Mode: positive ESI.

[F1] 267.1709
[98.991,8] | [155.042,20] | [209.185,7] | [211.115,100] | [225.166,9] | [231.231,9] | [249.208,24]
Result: Ion formula C12H28O4P+; adduct and structure open. A better scan would help confirm this. Some main peaks are unassigned, so the spectrum may be mixed. Retention 9.9 min.

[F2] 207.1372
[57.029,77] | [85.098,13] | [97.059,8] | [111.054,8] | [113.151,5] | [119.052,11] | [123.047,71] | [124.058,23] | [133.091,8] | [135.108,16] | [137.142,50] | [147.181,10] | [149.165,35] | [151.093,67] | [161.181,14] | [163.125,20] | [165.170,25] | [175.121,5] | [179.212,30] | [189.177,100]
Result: Ion formula C13H19O2+; adduct and structure open. A better scan would help confirm this. Some main peaks are unassigned, so the spectrum may be mixed. Retention 10.0 min.

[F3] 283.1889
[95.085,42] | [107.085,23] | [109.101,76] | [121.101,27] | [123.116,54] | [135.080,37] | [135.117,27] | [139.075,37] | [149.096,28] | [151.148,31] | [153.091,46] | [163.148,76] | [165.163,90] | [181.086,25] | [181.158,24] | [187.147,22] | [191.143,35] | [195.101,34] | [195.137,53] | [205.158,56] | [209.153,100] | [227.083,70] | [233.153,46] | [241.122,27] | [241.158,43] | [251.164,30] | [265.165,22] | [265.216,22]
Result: Mass differences fit CH4O to 251.164, C5H8O4 to 151.148. Peaks explained: 209.153 C13H21O2+, 165.163 C12H21+, 163.148 C12H19+. Ion C16H27O4+, likely [M+H]+ of C16H26O4; structure open. Retention 10.0 min.

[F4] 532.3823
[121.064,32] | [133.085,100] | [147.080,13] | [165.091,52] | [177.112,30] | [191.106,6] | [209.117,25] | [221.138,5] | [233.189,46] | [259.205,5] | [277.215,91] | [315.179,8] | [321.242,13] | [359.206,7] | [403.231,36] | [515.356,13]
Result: Mass differences fit NH3 to 515.356. [M+NH4]+ of C28H50O8, probably CC(C)(C)CC(C)(C)c1ccc(OCCOCCOCCOCCOCCOCCOCCO)cc1. Retention 10.1 min.
Ranked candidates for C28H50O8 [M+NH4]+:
  CC(C)(C)CC(C)(C)c1ccc(OCCOCCOCCOCCOCCOCCOCCO)cc1 (0.74)
  none of these (0.26)

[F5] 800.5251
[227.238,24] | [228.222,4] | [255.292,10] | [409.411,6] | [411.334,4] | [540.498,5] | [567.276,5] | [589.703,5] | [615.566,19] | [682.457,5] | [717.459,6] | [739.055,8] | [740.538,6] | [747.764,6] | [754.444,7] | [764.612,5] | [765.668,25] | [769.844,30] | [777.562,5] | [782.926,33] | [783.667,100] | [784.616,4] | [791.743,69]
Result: Tentative composition C42H70N7O8+. Another ion of the same compound would help confirm this. Some main peaks are unassigned, so the spectrum may be mixed. Retention 10.2 min.

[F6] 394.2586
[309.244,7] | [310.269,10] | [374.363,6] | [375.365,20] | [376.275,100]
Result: Tentative composition C19H40NO5S+. A better scan would help confirm this. Some main peaks are unassigned, so the spectrum may be mixed. Retention 10.2 min.

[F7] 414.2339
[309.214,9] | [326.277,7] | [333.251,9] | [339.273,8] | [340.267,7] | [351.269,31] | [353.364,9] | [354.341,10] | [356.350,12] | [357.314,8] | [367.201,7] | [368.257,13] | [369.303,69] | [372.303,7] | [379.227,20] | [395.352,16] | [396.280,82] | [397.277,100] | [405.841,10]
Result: Ion formula C21H33N3NaO4+; adduct and structure open. Another ion of the same compound would help confirm this. Retention 10.2 min.

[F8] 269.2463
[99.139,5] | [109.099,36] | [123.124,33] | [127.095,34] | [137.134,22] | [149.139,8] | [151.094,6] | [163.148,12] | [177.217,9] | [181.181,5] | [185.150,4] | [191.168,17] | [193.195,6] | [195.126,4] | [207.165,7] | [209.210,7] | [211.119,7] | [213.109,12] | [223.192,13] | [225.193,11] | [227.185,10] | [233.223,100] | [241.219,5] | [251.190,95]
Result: Ion formula C17H33O2+; adduct and structure open. A better scan would help confirm this. Some main peaks are unassigned, so the spectrum may be mixed. Retention 10.2 min.

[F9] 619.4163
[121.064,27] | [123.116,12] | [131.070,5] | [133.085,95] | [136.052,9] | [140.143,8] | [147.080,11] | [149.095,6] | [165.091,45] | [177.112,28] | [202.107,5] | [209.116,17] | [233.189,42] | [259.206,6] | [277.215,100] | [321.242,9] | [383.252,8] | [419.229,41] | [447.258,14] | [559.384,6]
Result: Low-mass fragments fit 133.085 C6H13O3+, 123.116 C9H15+, 121.064 C8H9O+. Commonly read as 133.085 (polyethylene glycol unit), though other structures fit. Retention 10.2 min.

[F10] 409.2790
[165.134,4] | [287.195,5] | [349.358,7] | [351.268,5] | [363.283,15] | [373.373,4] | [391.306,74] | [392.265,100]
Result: Tentative composition C21H37N4O4+. Another ion of the same compound would help confirm this. Some main peaks are unassigned, so the spectrum may be mixed. Retention 10.3 min.

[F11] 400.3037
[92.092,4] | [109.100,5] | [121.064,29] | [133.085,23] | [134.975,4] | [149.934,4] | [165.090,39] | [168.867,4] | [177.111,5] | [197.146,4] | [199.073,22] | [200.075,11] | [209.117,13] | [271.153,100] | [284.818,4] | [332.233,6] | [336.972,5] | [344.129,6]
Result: [M+NH4]+ of C22H38O5, probably Triton X-45(n=4), CC(C)(C)CC(C)(C)c1ccc(OCCOCCOCCOCCO)cc1. Retention 10.3 min.
Ranked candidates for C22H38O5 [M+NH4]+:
  Triton X-45(n=4), CC(C)(C)CC(C)(C)c1ccc(OCCOCCOCCOCCO)cc1 (0.70)
  CCCCCC(C)(C)c1ccc(OCCOCCOCCOCCO)cc1 (0.04)
  none of these (0.26)

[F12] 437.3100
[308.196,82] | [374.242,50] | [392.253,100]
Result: Mass differences fit C2H7N to 392.253. Tentative composition C23H41N4O4+. Retention 10.4 min.

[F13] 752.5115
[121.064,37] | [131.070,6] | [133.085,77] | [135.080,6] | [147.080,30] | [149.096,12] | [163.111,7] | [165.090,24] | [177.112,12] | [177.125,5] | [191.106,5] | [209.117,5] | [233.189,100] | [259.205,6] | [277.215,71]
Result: [M+NH4]+ of C38H70O13; a weak lead is CC(C)(C)CC(C)(C)c1ccc(OCCOCCOCCOCCOCCOCCOCCOCCOCCOCCOCCOCCO)cc1 or something close to it. Retention 10.4 min.
Ranked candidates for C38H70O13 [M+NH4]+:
  CC(C)(C)CC(C)(C)c1ccc(OCCOCCOCCOCCOCCOCCOCCOCCOCCOCCOCCOCCO)cc1 (0.25)
  CCCCCCCCc1ccc(OCCOCCOCCOCCOCCOCCOCCOCCOCCOCCOCCOCCO)cc1 (0.17)
  none of these (0.58)

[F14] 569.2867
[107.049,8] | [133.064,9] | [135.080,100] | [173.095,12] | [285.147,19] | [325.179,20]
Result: Fragment formulas: 325.179 C21H25O3+, 285.147 C18H21O3+, 173.095 C12H13O+, 135.080 C9H11O+, 133.064 C9H9O+, 107.049 C7H7O+. [M+H]+ of C36H40O6; a weak lead is CC(C)(c1ccc(O)cc1)c1ccc(OCC(O)COc2ccc(C(C)(C)c3ccc(OCC4CO4)cc3)cc2)cc1 or something close to it. Likely class: Benzene and substituted derivatives. Retention 10.5 min.
Ranked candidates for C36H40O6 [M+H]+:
  CC1(C)c2ccc(cc2)OCC(O)COc2ccc(cc2)C(C)(C)c2ccc(cc2)OCC(O)COc2ccc1cc2 (0.30)
  CC(C)(c1ccc(O)cc1)c1ccc(OCC(O)COc2ccc(C(C)(C)c3ccc(OCC4CO4)cc3)cc2)cc1 (0.25)
  none of these (0.45)

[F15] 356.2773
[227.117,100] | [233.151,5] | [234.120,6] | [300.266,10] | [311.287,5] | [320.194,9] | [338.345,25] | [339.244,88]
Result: Tentative composition C20H38NO4+. A better scan would help confirm this. Retention 10.5 min.

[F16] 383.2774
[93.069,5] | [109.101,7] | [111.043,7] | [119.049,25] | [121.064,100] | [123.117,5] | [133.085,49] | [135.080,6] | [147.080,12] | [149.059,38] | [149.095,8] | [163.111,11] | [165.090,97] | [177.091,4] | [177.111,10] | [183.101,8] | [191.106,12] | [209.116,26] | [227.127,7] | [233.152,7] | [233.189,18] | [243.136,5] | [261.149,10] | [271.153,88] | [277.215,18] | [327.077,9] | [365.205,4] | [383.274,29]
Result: [M+H]+ of C22H38O5, probably Triton X-45(n=4), CC(C)(C)CC(C)(C)c1ccc(OCCOCCOCCOCCO)cc1. Likely class: Benzene and substituted derivatives. Retention 10.5 min.
Ranked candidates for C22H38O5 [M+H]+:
  Triton X-45(n=4), CC(C)(C)CC(C)(C)c1ccc(OCCOCCOCCOCCO)cc1 (0.75)
  none of these (0.25)

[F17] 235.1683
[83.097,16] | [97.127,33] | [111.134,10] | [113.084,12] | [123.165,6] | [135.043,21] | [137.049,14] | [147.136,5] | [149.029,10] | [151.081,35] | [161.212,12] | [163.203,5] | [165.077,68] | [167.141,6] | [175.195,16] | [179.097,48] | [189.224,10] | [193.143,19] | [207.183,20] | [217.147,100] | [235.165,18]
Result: Ion formula C15H23O2+; adduct and structure open. A better scan would help confirm this. Some main peaks are unassigned, so the spectrum may be mixed. Retention 10.6 min.

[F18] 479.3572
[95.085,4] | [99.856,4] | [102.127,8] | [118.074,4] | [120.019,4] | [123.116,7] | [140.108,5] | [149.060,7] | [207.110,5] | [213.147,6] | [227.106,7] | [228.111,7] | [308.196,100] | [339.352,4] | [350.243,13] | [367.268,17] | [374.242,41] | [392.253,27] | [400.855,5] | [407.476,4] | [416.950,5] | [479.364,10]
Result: Assigned ions: 392.253 C21H34N3O4+, 367.268 C19H35N4O3+, 350.243 C19H32N3O3+, 308.196 C16H26N3O3+, 149.060 C9H9O2+, 102.127 C6H16N+. Tentative composition C26H47N4O4+. Retention 10.6 min.

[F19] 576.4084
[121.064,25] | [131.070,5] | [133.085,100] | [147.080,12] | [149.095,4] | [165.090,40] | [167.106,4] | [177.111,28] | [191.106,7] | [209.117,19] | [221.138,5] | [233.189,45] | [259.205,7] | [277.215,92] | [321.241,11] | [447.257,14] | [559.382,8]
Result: Main product ions: 277.215 C18H29O2+, 233.189 C16H25O+, 133.085 C6H13O3+. [M+NH4]+ of C30H54O9; best candidate, uncertain: Anapoe-X-114, CC(C)(C)CC(C)(C)c1ccc(OCCOCCOCCOCCOCCOCCOCCOCCO)cc1. Likely class: Benzene and substituted derivatives. Retention 10.7 min.
Ranked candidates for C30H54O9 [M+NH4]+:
  Anapoe-X-114, CC(C)(C)CC(C)(C)c1ccc(OCCOCCOCCOCCOCCOCCOCCOCCO)cc1 (0.61)
  none of these (0.39)

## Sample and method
Source: Homo sapiens
MS platform: LTQ Orbitrap Velos
Treatment: icMERS-CoV infection
Method: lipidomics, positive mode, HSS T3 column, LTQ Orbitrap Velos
Time: 24 h
Extract: MPLEx chloroform phase (lipids)
Material: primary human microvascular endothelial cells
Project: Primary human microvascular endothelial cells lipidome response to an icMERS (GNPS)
Keywords: omics, lipidomics, MERS-CoV
Repository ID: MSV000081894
